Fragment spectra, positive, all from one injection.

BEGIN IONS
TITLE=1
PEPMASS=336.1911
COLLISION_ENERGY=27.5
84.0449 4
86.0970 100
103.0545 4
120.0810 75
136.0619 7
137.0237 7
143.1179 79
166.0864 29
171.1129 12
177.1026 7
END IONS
Tentatively Gly-Leu-Phe, CC(C)CC(NC(=O)CN)C(=O)NC(Cc1ccccc1)C(=O)O or a related isomer (C17H25N3O4, [M+H]+).
Possible structures for C17H25N3O4 [M+H]+ (probability): Gly-Ile-Phe, CCC(C)C(NC(=O)CN)C(=O)NC(Cc1ccccc1)C(=O)O: 0.22; Gly-Leu-Phe, CC(C)CC(NC(=O)CN)C(=O)NC(Cc1ccccc1)C(=O)O: 0.19; not listed: 0.59
Annotated peaks: 86.0970 C5H12N+; 103.0545 C8H7+; 120.0810 C8H10N+; 137.0237 C7H5O3+ loss of C10H21N3O; 143.1179 C7H15N2O+ loss of C10H11NO3; 166.0864 C9H12NO2+ loss of C8H14N2O2; 171.1129 C8H15N2O2+ loss of C9H11NO2; 177.1026 C10H13N2O+ loss of C7H13NO3

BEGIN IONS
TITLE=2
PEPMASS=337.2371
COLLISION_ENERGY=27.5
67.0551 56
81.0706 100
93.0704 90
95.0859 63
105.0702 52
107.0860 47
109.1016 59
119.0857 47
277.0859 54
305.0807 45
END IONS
Likely formula C20H32O4 ([M+H]+, ion C20H33O4+).
Annotated peaks: 67.0551 C5H7+; 81.0706 C6H9+; 93.0704 C7H9+; 95.0859 C7H11+; 105.0702 C8H9+; 107.0860 C8H11+; 109.1016 C8H13+; 119.0857 C9H11+

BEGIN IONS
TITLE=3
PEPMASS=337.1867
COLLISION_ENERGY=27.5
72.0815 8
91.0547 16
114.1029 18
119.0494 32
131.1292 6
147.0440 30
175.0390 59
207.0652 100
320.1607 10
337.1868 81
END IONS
[M+H]+ of C16H24N4O4; best candidate, uncertain: Sinapoylagmatine, COc1cc(C=CC(=O)NCCCCN=C(N)N)cc(OC)c1O. Class: Cinnamic acids and derivatives.
Possible structures for C16H24N4O4 [M+H]+ (probability): Sinapoylagmatine, COc1cc(C=CC(=O)NCCCCN=C(N)N)cc(OC)c1O: 0.64; not listed: 0.36
Annotated peaks: 72.0815 C4H10N+; 91.0547 C7H7+; 114.1029 C5H12N3+; 119.0494 C8H7O+; 131.1292 C5H15N4+; 147.0440 C9H7O2+ loss of C7H18N4O2; 175.0390 C10H7O3+ loss of C6H18N4O; 207.0652 C11H11O4+ loss of C5H14N4; 320.1607 C16H22N3O4+ loss of NH3; 337.1868 C16H25N4O4+ (precursor)

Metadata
Species named by the depositors: Albizia julibrissin
Mass spectrometer: Q Exactive
Project: Reference metabolome of Albizia julibrissin, several tissues, redundant spectra removed
